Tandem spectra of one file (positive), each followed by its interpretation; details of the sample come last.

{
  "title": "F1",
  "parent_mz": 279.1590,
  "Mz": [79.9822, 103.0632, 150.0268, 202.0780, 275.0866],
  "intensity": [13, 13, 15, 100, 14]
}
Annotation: Tentative composition C16H23O4+. Some main peaks are unassigned, so the spectrum may be mixed. Retention 0.1 min. Collision energy 21.

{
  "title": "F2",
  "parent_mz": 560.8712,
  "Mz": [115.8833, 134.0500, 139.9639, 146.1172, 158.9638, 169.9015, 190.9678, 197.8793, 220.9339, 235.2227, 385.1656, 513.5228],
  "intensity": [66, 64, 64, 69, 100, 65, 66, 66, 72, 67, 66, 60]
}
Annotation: Likely inorganic or metal-containing ion. Estimated probability 0.65. Retention 0.1 min. Collision energy 21.

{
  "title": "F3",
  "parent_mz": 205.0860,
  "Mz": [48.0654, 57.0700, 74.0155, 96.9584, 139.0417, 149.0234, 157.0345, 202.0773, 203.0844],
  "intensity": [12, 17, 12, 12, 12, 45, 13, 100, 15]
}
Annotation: Tentative composition C12H13O3+. Retention 0.1 min. Collision energy 21.

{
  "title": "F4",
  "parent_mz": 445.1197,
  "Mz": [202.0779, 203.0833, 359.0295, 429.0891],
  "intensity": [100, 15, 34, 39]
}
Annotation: Likely siloxane background ion. This scan alone may not settle the call. Estimated probability 0.93. The spectrum may be mixed. Retention 0.1 min. Collision energy 21.

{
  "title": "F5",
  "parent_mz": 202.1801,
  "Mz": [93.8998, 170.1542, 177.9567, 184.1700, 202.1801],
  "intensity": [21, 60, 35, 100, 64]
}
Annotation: C11H24NO2+; most likely C11H23NO2 as [M+H]+. No structure assigned. Estimated probability 0.80. The spectrum may be mixed. Retention 0.1 min. Collision energy 21.
Annotated peaks: 170.1542 C10H20NO+ (CH4O lost); 184.1700 C11H22NO+ (H2O lost); 202.1801 precursor
Possible structures for C11H23NO2 [M+H]+ (probability): 22% 11-aminoundecanoicacid, NCCCCCCCCCCC(=O)O; 4% 4-(heptylamino)butanoic acid, CCCCCCCNCCCC(=O)O; 74% other

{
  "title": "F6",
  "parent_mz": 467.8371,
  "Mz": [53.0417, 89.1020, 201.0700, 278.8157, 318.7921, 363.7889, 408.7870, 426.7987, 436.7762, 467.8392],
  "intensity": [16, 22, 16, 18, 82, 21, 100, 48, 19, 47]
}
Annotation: Likely inorganic or metal-containing ion. Estimated probability 0.80. Retention 0.1 min. Collision energy 21.

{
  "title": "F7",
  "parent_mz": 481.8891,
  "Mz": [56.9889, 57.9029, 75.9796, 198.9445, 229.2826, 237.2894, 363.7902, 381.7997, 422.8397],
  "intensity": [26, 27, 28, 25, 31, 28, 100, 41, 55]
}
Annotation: Likely inorganic or metal-containing ion. This scan alone may not settle the call. Estimated probability 0.78. Retention 0.2 min. Collision energy 21.

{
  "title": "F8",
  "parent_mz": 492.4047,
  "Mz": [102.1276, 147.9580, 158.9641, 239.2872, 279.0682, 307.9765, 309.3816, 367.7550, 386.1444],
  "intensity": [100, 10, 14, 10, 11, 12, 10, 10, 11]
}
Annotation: Tentative composition C30H54NO4+. Estimated probability 0.51. Retention 0.2 min. Collision energy 21.
Annotated peaks: 102.1276 C6H16N+

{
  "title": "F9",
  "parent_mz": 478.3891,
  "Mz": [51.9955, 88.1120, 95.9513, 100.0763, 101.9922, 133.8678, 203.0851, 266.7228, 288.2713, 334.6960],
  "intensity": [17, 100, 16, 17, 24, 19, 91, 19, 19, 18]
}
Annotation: Tentative composition C29H52NO4+. Retention 0.2 min. Collision energy 21.

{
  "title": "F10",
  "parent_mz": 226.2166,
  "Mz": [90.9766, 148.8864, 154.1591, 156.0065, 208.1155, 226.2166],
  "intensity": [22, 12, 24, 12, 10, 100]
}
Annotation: Tentative composition C14H28NO+. This scan alone may not settle the call. Retention 0.2 min. Collision energy 21.

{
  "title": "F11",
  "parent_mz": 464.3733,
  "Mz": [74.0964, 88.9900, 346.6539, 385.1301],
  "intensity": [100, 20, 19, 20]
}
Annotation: Tentative composition C28H50NO4+. Estimated probability 0.62. Retention 0.2 min. Collision energy 21.
Annotated peaks: 74.0964 C4H12N+

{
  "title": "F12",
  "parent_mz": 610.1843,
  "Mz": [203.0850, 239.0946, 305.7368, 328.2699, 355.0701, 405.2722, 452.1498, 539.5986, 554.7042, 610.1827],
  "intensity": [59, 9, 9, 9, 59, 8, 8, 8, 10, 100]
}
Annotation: Likely siloxane background ion. This scan alone may not settle the call. Estimated probability 0.93. Retention 0.2 min. Collision energy 21.

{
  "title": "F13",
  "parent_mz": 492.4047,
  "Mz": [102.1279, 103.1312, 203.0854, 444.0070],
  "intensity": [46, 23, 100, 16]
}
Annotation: Tentative composition C30H54NO4+. Retention 0.2 min. Collision energy 21.

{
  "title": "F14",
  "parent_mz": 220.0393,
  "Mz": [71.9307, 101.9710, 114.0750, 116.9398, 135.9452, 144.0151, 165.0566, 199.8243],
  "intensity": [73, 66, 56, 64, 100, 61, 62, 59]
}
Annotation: Likely inorganic or metal-containing ion. Estimated probability 0.65. The spectrum may be mixed. Retention 0.2 min. Collision energy 21.

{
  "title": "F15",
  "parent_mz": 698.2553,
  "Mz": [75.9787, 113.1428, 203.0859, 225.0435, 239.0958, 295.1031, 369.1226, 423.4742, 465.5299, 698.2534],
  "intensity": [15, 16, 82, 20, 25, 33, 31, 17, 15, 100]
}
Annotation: Likely siloxane background ion. This scan alone may not settle the call. Estimated probability 0.93. Retention 0.2 min. Collision energy 21.

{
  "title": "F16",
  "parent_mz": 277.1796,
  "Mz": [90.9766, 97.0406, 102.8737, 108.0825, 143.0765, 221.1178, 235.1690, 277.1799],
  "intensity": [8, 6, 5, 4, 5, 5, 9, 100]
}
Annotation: Tentative composition C17H25O3+. This scan alone may not settle the call. Retention 0.2 min. Collision energy 21.

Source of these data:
Sample origin: Homo sapiens; human cytomegalovirus
Acquired on: Thermo Orbitrap Exploris 240
Time: 72 hours post infection
Method: positive mode, reversed phase C18
Strain: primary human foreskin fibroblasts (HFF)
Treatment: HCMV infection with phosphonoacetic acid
Material: cultured primary fibroblast cells
Dose: 100 ug/mL
Project: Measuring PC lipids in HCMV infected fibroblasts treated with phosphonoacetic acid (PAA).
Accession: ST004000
